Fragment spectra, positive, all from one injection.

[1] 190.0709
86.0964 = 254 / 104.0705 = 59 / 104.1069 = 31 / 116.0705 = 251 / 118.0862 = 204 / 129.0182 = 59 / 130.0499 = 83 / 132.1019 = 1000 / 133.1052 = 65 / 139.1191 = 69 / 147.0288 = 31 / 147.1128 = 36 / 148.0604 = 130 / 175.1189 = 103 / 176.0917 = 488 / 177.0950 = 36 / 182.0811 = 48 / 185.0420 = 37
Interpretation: C7H12NO5+; most likely C7H11NO5 as [M+H]+. No structure assigned. Some main peaks are unassigned, so the spectrum may be mixed.

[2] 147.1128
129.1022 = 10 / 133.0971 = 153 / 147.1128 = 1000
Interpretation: Composition C6H15N2O2+; not identified further. Another ion of the same compound would help confirm this.

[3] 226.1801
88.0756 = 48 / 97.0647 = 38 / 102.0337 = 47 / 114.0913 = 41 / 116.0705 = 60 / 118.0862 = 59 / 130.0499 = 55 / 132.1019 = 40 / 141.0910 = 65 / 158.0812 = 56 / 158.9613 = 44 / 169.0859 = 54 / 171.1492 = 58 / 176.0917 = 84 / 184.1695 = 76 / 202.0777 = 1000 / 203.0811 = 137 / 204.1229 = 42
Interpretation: Tentative composition C13H24NO2+. The call may need more than this one scan. Some main peaks are unassigned, so the spectrum may be mixed.

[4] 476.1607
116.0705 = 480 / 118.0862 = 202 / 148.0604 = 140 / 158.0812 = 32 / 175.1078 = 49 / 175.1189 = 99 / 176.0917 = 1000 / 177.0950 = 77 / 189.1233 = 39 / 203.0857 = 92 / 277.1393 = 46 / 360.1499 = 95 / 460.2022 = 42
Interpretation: Low-mass fragments fit 148.0604 C5H10NO4+, 118.0862 C5H12NO2+, 116.0705 C5H10NO2+.

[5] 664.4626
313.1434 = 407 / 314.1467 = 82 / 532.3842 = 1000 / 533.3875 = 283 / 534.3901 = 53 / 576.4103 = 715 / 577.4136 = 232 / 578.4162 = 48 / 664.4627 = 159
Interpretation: Tentative composition C34H66NO11+. A better scan would help confirm this.

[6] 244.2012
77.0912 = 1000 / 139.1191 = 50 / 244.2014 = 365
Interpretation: Tentative composition C12H26N3O2+. Another ion of the same compound would help confirm this. Some main peaks are unassigned, so the spectrum may be mixed.

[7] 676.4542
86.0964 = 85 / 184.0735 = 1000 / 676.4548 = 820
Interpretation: C35H67NO9P+; most likely C35H66NO9P as [M+H]+. No structure assigned. Class: Glycerophospholipids.

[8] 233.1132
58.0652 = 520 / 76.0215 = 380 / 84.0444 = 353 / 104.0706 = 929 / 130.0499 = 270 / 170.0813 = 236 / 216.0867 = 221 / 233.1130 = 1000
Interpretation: [M+H]+ of C9H16N2O5; best candidate, uncertain: CC(CNC(=O)CCC(N)C(=O)O)C(=O)O.
Ranked candidates for C9H16N2O5 [M+H]+: 0.51 CC(CNC(=O)CCC(N)C(=O)O)C(=O)O; 0.14 gamma-Glutamyl-GABA, NC(CCC(=O)NCCCC(=O)O)C(=O)O; 0.35 not listed

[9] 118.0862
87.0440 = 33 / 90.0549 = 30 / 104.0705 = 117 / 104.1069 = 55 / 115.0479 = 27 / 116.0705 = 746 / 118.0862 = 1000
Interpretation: Composition C5H12NO2+; not identified further.

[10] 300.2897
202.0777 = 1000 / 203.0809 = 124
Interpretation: Tentative composition C18H38NO2+. Some main peaks are unassigned, so the spectrum may be mixed.

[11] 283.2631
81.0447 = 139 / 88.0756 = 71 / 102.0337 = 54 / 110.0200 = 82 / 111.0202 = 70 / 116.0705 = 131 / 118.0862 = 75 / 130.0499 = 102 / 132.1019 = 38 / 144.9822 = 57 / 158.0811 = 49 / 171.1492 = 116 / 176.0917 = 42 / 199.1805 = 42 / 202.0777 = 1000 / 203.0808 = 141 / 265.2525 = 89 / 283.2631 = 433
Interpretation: Low-mass fragments fit 81.0447 C4H5N2+.

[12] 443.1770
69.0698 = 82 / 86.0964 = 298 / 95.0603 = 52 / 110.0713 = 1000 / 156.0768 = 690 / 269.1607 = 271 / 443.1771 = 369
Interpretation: Formula candidates: C18H27N4O9+, score 0.63. The first would be C18H26N4O9 as [M+H]+. Low-mass fragments fit 156.0768 C6H10N3O2+, 110.0713 C5H8N3+, 86.0964 C5H12N+.

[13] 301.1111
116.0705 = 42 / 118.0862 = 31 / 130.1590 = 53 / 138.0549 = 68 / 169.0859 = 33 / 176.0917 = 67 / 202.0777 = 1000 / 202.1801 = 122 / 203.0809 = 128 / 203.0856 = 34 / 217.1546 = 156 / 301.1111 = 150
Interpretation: Composition C13H18NO7+; not identified further. The selected precursor is its M+1 isotope peak.

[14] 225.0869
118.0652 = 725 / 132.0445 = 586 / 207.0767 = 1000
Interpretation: C10H13N2O4+; most likely C10H12N2O4 as [M+H]+. No structure assigned.

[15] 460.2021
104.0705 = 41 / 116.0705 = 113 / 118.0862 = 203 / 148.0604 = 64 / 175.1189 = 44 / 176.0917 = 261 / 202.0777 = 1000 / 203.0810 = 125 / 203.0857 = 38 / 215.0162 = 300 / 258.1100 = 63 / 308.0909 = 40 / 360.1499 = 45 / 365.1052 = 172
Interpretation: Low-mass fragments fit 148.0604 C5H10NO4+, 118.0862 C5H12NO2+, 116.0705 C5H10NO2+.

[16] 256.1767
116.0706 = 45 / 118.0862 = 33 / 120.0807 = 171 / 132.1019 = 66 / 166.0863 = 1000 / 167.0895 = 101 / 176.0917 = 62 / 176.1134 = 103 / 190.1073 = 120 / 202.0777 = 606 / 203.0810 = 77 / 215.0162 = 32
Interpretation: Low-mass fragments fit 120.0807 C8H10N+.

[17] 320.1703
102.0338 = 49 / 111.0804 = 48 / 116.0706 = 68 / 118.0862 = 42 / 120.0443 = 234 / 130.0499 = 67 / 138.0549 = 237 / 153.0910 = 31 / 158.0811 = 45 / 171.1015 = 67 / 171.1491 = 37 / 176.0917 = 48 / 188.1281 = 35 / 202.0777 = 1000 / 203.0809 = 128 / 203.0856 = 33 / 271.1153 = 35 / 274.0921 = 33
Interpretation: Low-mass fragments fit 171.1015 C9H15O3+, 130.0499 C5H8NO3+, 116.0706 C5H10NO2+.

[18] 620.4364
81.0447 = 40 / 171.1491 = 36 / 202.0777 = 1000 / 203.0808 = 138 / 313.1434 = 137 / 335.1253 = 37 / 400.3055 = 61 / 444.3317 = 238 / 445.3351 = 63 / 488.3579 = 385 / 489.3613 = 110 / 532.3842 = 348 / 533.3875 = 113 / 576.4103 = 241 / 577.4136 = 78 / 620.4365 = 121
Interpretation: Composition C32H62NO10+; not identified further. A better scan would help confirm this.

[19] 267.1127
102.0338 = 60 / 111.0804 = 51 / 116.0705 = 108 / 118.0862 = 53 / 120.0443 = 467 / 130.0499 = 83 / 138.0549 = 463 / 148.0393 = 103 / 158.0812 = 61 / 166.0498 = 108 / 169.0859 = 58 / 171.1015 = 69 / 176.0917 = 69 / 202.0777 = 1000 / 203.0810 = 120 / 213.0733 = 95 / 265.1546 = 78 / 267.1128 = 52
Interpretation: Tentative composition C16H15N2O2+.

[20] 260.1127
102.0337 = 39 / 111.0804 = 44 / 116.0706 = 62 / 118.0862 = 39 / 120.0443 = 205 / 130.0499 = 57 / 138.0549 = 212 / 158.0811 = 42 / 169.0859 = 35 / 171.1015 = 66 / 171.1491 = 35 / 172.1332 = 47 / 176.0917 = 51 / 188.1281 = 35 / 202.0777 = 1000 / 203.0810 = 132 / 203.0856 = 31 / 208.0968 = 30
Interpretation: Low-mass fragments fit 171.1015 C9H15O3+, 138.0549 C7H8NO2+, 116.0706 C5H10NO2+.

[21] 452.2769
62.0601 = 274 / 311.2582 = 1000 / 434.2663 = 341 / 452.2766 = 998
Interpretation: Probably LPE 16:1, C21H42NO7P, as [M+H]+.

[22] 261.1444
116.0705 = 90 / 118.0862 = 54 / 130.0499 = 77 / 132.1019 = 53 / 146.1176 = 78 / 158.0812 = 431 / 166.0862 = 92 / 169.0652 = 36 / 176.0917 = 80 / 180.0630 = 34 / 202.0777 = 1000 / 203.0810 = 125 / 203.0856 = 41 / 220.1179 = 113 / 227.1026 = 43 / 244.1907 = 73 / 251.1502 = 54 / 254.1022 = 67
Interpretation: Composition C11H21N2O5+; not identified further. Another ion of the same compound would help confirm this. Some main peaks are unassigned, so the spectrum may be mixed.

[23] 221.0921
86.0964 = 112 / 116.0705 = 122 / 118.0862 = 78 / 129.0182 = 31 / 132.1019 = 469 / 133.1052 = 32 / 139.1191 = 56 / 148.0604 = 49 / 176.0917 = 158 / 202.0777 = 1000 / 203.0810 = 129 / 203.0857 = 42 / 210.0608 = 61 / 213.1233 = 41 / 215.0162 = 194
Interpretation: Not annotated.

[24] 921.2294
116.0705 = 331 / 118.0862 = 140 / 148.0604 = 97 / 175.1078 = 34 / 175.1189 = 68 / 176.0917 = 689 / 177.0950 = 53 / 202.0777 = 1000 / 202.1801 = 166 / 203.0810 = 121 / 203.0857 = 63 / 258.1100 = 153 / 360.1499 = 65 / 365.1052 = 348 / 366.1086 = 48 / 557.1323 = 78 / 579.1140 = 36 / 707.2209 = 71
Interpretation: Low-mass fragments fit 148.0604 C5H10NO4+, 118.0862 C5H12NO2+, 116.0705 C5H10NO2+.

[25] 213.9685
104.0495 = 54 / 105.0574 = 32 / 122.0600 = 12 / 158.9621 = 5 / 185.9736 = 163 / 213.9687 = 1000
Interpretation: Precursor loses CO to 185.9736.
